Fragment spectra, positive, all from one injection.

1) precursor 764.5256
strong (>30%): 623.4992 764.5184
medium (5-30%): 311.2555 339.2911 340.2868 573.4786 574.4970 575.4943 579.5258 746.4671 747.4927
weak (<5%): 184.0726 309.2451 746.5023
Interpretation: Tentative composition C40H77NO10P+. The selected precursor is its M+2 isotope peak. It comes off at 293 s.

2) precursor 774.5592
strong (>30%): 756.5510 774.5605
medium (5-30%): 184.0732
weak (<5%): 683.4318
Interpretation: Mass differences fit H2O to 756.5510. Likely the lipid PC 34:2;O (C42H80NO9P, [M+H]+). It comes off at 264 s.

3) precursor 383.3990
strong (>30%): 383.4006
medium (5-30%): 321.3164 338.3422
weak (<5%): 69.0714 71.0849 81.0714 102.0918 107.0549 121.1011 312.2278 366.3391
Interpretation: Mass differences fit C2H7N to 338.3422. Tentative composition C24H51N2O+. This scan alone may not settle the call. It comes off at 273 s.

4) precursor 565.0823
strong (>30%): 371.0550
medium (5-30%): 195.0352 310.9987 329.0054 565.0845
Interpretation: Formula candidates: C16H27N2O16P2+, score 0.17; C27H22N2O8PS+, score 0.11. It comes off at 271 s.

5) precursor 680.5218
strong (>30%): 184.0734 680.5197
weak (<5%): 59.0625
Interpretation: Tentative composition C36H75NO8P+. It comes off at 292 s.

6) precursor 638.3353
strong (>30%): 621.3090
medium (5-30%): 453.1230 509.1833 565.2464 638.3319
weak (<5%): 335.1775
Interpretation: Mass differences fit NH3 to 621.3090. Tentative composition C33H54NO7P2+. It comes off at 289 s.
Possible structures for C33H50O7P2 [M+NH4]+ (probability): CC(C)(C)c1ccc(OP2OCC3(CO2)COP(=O)(Oc2ccc(C(C)(C)C)cc2C(C)(C)C)OC3)c(C(C)(C)C)c1 0.39; something else 0.61

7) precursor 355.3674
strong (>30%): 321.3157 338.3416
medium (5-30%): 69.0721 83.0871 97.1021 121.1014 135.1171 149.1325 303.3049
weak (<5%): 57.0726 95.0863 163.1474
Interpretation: Mass differences fit NH3 to 338.3416. Peaks explained: 338.3416 C22H44NO+, 149.1325 C11H17+, 135.1171 C10H15+, 121.1014 C9H13+, 97.1021 C7H13+, 95.0863 C7H11+. Tentative composition C22H47N2O+. It comes off at 275 s.

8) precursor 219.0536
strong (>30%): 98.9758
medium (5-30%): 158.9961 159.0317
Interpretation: Likely metal adduct ion. It comes off at 270 s.

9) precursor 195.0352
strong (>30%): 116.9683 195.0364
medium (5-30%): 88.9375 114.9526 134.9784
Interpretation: Likely inorganic or metal-containing ion. It comes off at 268 s.

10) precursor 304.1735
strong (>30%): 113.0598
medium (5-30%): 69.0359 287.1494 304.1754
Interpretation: Peaks explained: 287.1494 C14H23O6+, 113.0598 C6H9O2+. [M+NH4]+ of C14H22O6; a weak lead is C=C(C)C(=O)OCCOCCOCCOC(=O)C(=C)C or something close to it. It comes off at 268 s.
Possible structures for C14H22O6 [M+NH4]+ (probability): C=C(C)C(=O)OCCOCCOCCOC(=O)C(=C)C 0.47; something else 0.53

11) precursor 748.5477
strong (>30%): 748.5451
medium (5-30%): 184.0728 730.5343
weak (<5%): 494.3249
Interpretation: Assigned ions: 494.3249 C24H49NO7P+, 184.0728 C5H15NO4P+. Tentative composition C40H79NO9P+. It comes off at 290 s.

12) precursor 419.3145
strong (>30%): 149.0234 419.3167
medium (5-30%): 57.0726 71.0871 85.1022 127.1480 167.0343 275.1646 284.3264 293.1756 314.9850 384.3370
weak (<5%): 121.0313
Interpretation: Fragments: 293.1756 C17H25O4+, 275.1646 C17H23O3+, 167.0343 C8H7O4+, 149.0234 C8H5O3+, 127.1480 C9H19+, 85.1022 C6H13+. [M+H]+ of C26H42O4; a weak lead is Diisononyl phthalate, CC(C)CCCCCCOC(=O)c1ccccc1C(=O)OCCCCCCC(C)C or something close to it. Likely class: Benzene and substituted derivatives. It comes off at 291 s.
Possible structures for C26H42O4 [M+H]+ (probability): Diisononyl phthalate, CC(C)CCCCCCOC(=O)c1ccccc1C(=O)OCCCCCCC(C)C 0.61; Bis(3,5,5-trimethylhexyl) phthalate, CC(CCOC(=O)c1ccccc1C(=O)OCCC(C)CC(C)(C)C)CC(C)(C)C 0.08; something else 0.31

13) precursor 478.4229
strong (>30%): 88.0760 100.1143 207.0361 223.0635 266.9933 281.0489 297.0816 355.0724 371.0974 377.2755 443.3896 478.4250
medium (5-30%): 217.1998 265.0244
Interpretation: By mass alone: 88.0760 C4H10NO+. It comes off at 269 s.

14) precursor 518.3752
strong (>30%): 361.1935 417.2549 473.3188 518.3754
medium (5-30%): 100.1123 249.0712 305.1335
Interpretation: Mass differences fit C2H7N to 473.3188. By mass alone: 100.1123 C6H14N+. It comes off at 286 s.

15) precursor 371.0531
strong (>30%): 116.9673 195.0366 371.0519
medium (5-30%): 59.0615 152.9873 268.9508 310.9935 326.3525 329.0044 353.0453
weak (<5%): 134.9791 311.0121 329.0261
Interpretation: Likely metal adduct ion. It comes off at 263 s.

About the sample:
Source: Homo sapiens
Strain: HepG2
Material: cultured liver cells
Method: positive mode QTOF
Title: Metabolomics Workbench ST000665 - GNPS - Nonalcoholic fatty liver disease (NAFLD) Studies
MassIVE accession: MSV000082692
